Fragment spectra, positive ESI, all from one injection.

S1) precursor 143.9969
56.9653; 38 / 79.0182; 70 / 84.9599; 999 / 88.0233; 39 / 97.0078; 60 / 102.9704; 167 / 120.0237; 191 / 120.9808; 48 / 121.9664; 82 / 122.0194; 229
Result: Likely inorganic or metal-containing ion. A better scan would help confirm this. Estimated probability 0.78. tR 163 s.

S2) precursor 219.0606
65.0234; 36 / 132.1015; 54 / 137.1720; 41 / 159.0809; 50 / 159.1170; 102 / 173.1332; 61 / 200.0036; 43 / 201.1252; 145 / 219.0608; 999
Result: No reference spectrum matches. Formula: undetermined. tR 164 s.

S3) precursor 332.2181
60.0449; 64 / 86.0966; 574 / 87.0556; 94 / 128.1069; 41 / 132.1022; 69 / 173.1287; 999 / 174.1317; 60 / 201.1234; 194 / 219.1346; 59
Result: [M+H]+ of C15H29N3O5; a weak lead is Ser-Ile-Leu, CCC(C)C(NC(=O)C(N)CO)C(=O)NC(CC(C)C)C(=O)O or something close to it. Class: Carboxylic acids and derivatives. Estimated probability 0.51. tR 164 s.
Annotated peaks: 60.0449 C2H6NO+ | 86.0966 C5H12N+ | 87.0556 C3H7N2O+ | 128.1069 C7H14NO+ | 132.1022 C6H14NO2+ | 173.1287 C8H17N2O2+ | 201.1234 C9H17N2O3+ | 219.1346 C9H19N2O4+
Chance of each structure for C15H29N3O5 [M+H]+: Ser-Ile-Ile, CCC(C)C(NC(=O)C(NC(=O)C(N)CO)C(C)CC)C(=O)O: 16% | Ser-Ile-Leu, CCC(C)C(NC(=O)C(N)CO)C(=O)NC(CC(C)C)C(=O)O: 10% | Ser-Leu-Leu, CC(C)CC(NC(=O)C(CC(C)C)NC(=O)C(N)CO)C(=O)O: 4% | Ser-Leu-Ile, CCC(C)C(NC(=O)C(CC(C)C)NC(=O)C(N)CO)C(=O)O: 4% | something else: 66%

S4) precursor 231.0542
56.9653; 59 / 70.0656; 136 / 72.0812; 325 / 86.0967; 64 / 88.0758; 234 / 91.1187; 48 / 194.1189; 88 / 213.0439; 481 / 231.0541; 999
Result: Likely metal adduct ion. A better scan would help confirm this. Estimated probability 0.93. tR 164 s.

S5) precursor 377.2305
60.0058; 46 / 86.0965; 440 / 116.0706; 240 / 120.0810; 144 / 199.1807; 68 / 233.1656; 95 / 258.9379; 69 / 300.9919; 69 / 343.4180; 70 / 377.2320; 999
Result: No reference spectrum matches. Formula: undetermined. By mass alone: 120.0810 C8H10N+, 116.0706 C5H10NO2+, 86.0965 C5H12N+. tR 165 s.

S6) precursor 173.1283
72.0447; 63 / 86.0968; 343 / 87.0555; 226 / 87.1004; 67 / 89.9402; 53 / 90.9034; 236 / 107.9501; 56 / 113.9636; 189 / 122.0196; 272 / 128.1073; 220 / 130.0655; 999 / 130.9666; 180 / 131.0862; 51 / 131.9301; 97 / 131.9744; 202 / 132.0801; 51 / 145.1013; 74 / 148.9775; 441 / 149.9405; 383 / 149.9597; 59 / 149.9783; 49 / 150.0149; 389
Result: Composition C8H17N2O2+; not identified further. A better scan would help confirm this. Some main peaks are unassigned, so the spectrum may be mixed. tR 165 s.

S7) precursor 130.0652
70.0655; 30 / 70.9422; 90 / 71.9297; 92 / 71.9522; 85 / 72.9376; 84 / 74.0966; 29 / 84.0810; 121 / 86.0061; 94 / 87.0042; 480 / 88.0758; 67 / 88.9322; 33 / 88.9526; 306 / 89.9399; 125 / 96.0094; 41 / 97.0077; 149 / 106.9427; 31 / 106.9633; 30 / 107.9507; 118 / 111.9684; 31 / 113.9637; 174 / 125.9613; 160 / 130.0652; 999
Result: Composition C9H8N+; not identified further. Another ion of the same compound would help confirm this. Some main peaks are unassigned, so the spectrum may be mixed. tR 166 s.

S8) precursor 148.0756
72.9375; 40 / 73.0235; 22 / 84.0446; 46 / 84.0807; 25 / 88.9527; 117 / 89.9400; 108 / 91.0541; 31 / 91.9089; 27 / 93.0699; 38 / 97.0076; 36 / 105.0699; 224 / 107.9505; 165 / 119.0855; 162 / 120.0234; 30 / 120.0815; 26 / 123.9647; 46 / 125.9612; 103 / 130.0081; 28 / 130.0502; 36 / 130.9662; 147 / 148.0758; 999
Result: Ion formula probably C9H10NO+. tR 166 s.

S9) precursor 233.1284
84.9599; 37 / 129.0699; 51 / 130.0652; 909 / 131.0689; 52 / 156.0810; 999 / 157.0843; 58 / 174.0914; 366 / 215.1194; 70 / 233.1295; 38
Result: [M+H]+ of C13H16N2O2; best candidate, uncertain: N-acetyl-l-tryptophanol, CC(=O)NC(CO)Cc1c[nH]c2ccccc12. Class: Indoles and derivatives. Estimated probability 0.62. tR 166 s.
Annotated peaks: 129.0699 C10H9+ | 130.0652 C9H8N+ | 156.0810 C11H10N+ | 174.0914 C11H12NO+ | 233.1295 C13H17N2O2+ (precursor)
Chance of each structure for C13H16N2O2 [M+H]+: N-acetyl-l-tryptophanol, CC(=O)NC(CO)Cc1c[nH]c2ccccc12: 62% | something else: 38%

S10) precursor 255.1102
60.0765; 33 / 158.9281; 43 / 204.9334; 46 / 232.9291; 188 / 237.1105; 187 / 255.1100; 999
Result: Composition C13H16N2NaO2+; not identified further. Another ion of the same compound would help confirm this. tR 167 s.

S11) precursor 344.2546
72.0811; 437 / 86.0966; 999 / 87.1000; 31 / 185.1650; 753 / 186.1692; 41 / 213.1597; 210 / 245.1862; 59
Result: [M+H]+ of C17H33N3O4; a weak lead is Val-Leu-Ile, CCC(C)C(NC(=O)C(CC(C)C)NC(=O)C(N)C(C)C)C(=O)O or something close to it. Estimated probability 0.52. tR 167 s.
Annotated peaks: 72.0811 C4H10N+ | 86.0966 C5H12N+ | 185.1650 C10H21N2O+ | 213.1597 C11H21N2O2+ | 245.1862 C12H25N2O3+
Chance of each structure for C17H33N3O4 [M+H]+: Val-Ile-Ile, CCC(C)C(NC(=O)C(NC(=O)C(N)C(C)C)C(C)CC)C(=O)O: 6% | Val-Ile-Leu, CCC(C)C(NC(=O)C(N)C(C)C)C(=O)NC(CC(C)C)C(=O)O: 4% | Val-Leu-Ile, CCC(C)C(NC(=O)C(CC(C)C)NC(=O)C(N)C(C)C)C(=O)O: 3% | something else: 87%

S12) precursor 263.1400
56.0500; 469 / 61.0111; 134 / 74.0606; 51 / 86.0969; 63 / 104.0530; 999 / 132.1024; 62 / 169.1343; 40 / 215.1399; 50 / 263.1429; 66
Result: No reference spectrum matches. Formula: undetermined. By mass alone: 86.0969 C5H12N+, 74.0606 C3H8NO+, 56.0500 C3H6N+. tR 168 s.

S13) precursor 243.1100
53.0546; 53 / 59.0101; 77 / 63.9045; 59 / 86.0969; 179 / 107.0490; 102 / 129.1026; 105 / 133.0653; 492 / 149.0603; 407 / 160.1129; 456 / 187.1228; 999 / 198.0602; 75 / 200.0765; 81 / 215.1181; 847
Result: Ion C14H15N2O2+, likely [M+H]+ of C14H14N2O2; structure open. Estimated probability 0.84. tR 169 s.
Annotated peaks: 107.0490 C7H7O+ | 133.0653 C9H9O+ | 149.0603 C9H9O2+ | 160.1129 C11H14N+ | 187.1228 C12H15N2+ | 215.1181 C13H15N2O+

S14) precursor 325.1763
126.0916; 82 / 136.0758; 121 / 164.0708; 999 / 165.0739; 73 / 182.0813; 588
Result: Ion formula probably C19H26NaO3+. Another ion of the same compound would help confirm this. Some main peaks are unassigned, so the spectrum may be mixed. tR 170 s.

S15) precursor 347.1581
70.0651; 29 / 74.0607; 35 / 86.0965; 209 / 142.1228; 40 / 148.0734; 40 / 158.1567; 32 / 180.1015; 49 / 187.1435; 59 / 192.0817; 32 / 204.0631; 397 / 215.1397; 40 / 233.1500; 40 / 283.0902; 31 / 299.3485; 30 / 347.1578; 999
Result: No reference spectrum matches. Formula: undetermined. By mass alone: 142.1228 C8H16NO+, 86.0965 C5H12N+, 74.0607 C3H8NO+, 70.0651 C4H8N+. tR 170 s.

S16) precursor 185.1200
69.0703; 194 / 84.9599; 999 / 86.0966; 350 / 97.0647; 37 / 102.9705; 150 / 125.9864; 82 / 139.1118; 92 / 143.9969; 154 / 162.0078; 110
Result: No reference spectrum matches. Formula: undetermined. tR 171 s.

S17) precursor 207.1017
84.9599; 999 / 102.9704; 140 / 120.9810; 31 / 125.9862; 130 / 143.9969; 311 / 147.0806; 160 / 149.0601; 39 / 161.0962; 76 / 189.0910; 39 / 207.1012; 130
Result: Likely calcium adduct ion: CaC6H19N2O3+. Estimated probability 0.75. tR 171 s.

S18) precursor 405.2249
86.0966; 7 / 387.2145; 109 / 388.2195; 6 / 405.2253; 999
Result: Ion C21H34NaO6+, likely [M+Na]+ of C21H34O6; structure open. A better scan would help confirm this. Estimated probability 0.91. tR 172 s.
Annotated peaks: 387.2145 C21H32NaO5+ | 405.2253 C21H34NaO6+ (precursor)
Chance of each structure for C21H34O6 [M+Na]+: Sarcostin, CC(O)C1(O)CCC2(O)C3(O)CC=C4CC(O)CCC4(C)C3CC(O)C12C: 14% | CC(O)C1(O)CCC2(O)C3CC=C4CC(O)CCC4(C)C3C(O)C2(O)C1C: 3% | something else: 83%

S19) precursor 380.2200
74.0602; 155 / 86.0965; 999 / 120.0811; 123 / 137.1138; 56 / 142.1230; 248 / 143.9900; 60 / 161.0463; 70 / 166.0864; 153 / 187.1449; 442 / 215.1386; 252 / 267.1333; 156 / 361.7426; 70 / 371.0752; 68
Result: [M+H]+ of C19H29N3O5; a weak lead is Ile-Thr-Phe, CCC(C)C(N)C(=O)NC(C(=O)NC(Cc1ccccc1)C(=O)O)C(C)O or something close to it. Class: Polypeptides. Estimated probability 0.56. tR 173 s.
Annotated peaks: 74.0602 C3H8NO+ | 86.0965 C5H12N+ | 120.0811 C8H10N+ | 142.1230 C8H16NO+ | 166.0864 C9H12NO2+ | 187.1449 C9H19N2O2+ | 215.1386 C10H19N2O3+ | 267.1333 C13H19N2O4+
Chance of each structure for C19H29N3O5 [M+H]+: Ile-Thr-Phe, CCC(C)C(N)C(=O)NC(C(=O)NC(Cc1ccccc1)C(=O)O)C(C)O: 56% | Leu-Thr-Phe, CC(C)CC(N)C(=O)NC(C(=O)NC(Cc1ccccc1)C(=O)O)C(C)O: 8% | something else: 36%

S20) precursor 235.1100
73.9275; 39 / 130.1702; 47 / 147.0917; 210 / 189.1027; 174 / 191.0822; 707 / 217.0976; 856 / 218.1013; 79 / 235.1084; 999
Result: Ion C12H15N2O3+, likely [M+H]+ of C12H14N2O3; structure open. Estimated probability 0.86. tR 173 s.
Annotated peaks: 147.0917 C9H11N2+ | 189.1027 C11H13N2O+ | 191.0822 C10H11N2O2+ | 217.0976 C12H13N2O2+ | 235.1084 C12H15N2O3+ (precursor)

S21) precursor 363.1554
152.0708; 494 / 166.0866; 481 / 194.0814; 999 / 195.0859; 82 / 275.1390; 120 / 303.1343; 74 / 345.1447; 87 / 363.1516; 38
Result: Ion formula probably C18H23N2O6+. Estimated probability 0.50. tR 175 s.
Annotated peaks: 152.0708 C8H10NO2+ | 166.0866 C9H12NO2+ | 194.0814 C10H12NO3+ | 275.1390 C15H19N2O3+ | 303.1343 C16H19N2O4+ | 345.1447 C18H21N2O5+ | 363.1516 C18H23N2O6+ (precursor)

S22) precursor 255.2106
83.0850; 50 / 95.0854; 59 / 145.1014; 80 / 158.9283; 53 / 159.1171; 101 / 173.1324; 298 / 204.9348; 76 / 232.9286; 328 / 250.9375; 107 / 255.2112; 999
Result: Composition C19H27+; not identified further. Estimated probability 0.94. tR 175 s.
Annotated peaks: 83.0850 C6H11+ | 95.0854 C7H11+ | 145.1014 C11H13+ | 159.1171 C12H15+ | 173.1324 C13H17+ | 255.2112 C19H27+ (precursor)
Chance of each structure: Androsterone, CC12CCC3C(CCC4CC(O)CCC43C)C1CCC2=O as [M+H-2H2O]+: 27% | CC12C=CCC1C1C(O)CC3CC(O)CCC3(C)C1CC2 as [M+H-2H2O]+: 18% | CC12C=CCC=C1CCC1C2=CCC2(C)CCCC12 as [M+H]+: 4% | Cetadiol, CC12CCC3C(CC=C4CC(O)CCC43C)C1CC(O)C2 as [M+H-2H2O]+: 3% | something else: 48%

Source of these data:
Species: Rattus norvegicus
Acquired on: Q Exactive
Preparation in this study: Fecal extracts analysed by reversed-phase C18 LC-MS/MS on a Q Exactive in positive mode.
Run details: setting: normal light-dark cycle; treatment: control diet; material: feces
Study: ONR Primary - Rat - fecal
Keywords: ONR, Stool, metabolomics, sleep, GNPS
